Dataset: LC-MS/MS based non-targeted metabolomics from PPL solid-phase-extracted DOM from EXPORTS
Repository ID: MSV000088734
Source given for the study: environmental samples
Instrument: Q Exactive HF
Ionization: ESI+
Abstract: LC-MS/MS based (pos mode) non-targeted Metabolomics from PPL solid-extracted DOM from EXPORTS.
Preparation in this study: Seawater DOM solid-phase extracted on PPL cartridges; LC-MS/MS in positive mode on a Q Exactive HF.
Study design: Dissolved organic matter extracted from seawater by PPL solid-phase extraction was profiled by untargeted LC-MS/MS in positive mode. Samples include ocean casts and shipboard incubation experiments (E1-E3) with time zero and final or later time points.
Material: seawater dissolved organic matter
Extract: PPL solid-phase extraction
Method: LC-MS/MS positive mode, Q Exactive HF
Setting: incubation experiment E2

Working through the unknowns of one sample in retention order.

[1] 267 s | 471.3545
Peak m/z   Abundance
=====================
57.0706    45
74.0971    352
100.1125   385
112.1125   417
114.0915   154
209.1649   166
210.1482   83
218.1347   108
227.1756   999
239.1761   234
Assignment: Ion formula probably C24H47N4O5+. Another ion of the same compound would help confirm this. (p = 0.80).
Peaks: 57.0706: C4H9+; 74.0971: C4H12N+; 100.1125: C6H14N+; 112.1125: C7H14N+; 114.0915: C6H12NO+; 209.1649: C12H21N2O+; 227.1756: C12H23N2O2+; 239.1761: C13H23N2O2+

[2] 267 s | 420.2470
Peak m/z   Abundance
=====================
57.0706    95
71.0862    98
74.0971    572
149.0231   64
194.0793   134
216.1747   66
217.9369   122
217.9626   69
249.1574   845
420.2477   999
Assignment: Ion formula probably C20H35N3NaO5+. Another ion of the same compound would help confirm this. (p = 0.80).
Peaks: 57.0706: C4H9+; 71.0862: C5H11+; 74.0971: C4H12N+; 149.0231: C8H5O3+; 194.0793: C8H13NNaO3+; 216.1747: C15H22N+; 249.1574: C12H22N2NaO2+ (loss of C8H13NO3); 420.2477: C20H35N3NaO5+ precursor

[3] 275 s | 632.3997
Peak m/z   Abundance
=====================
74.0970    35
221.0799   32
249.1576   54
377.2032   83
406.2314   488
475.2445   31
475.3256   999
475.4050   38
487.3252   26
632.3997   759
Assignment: No annotation.

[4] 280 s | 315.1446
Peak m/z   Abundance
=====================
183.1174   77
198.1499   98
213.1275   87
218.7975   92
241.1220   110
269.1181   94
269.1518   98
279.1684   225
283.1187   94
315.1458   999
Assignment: Precursor loses CH4O to 283.1187, HCl to 279.1684.

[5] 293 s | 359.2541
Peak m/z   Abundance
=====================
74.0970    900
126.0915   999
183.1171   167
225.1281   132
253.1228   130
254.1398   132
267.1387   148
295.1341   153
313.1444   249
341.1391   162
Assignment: Likely formula C18H34N2O5 ([M+H]+, ion C18H35N2O5+). A better scan would help confirm this. (p = 0.90).
Peaks: 74.0970: C4H12N+; 126.0915: C7H12NO+; 183.1171: C14H15+ (loss of C4H20N2O5)

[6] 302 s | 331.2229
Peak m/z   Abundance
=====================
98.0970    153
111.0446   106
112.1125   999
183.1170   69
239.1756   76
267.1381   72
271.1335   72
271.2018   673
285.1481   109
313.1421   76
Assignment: Candidate ion formulas, none certain: C16H31N2O5+ (score 0.54, explains 54%). If right, neutral C16H30N2O5, [M+H]+. Assuming C16H31N2O5+: fragments: 271.2018 C14H27N2O3+, 239.1756 C13H23N2O2+, 183.1170 C14H15+, 112.1125 C7H14N+, 111.0446 C6H7O2+, 98.0970 C6H12N+. Precursor loses C2H4O2 to 271.2018.

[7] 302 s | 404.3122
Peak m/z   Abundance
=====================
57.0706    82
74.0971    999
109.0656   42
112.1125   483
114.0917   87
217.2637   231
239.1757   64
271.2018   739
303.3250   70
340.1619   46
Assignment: Candidate ion formulas, none certain: C20H42N3O5+ (score 0.68, explains 59%). If right, neutral C20H41N3O5, [M+H]+. Assuming C20H42N3O5+: fragments: 271.2018 C14H27N2O3+, 114.0917 C6H12NO+, 112.1125 C7H14N+, 109.0656 C7H9O+, 74.0971 C4H12N+, 57.0706 C4H9+.

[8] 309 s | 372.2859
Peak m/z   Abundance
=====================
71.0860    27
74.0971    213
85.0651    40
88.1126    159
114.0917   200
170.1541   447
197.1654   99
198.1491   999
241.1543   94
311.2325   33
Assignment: Ion formula probably C19H38N3O4+. May be an in-source fragment. (p = 0.59).
Peaks: 74.0971: C4H12N+; 85.0651: C5H9O+; 88.1126: C5H14N+; 114.0917: C6H12NO+; 170.1541: C10H20NO+; 197.1654: C11H21N2O+ (loss of C8H17NO3); 198.1491: C11H20NO2+ (loss of C8H18N2O2)
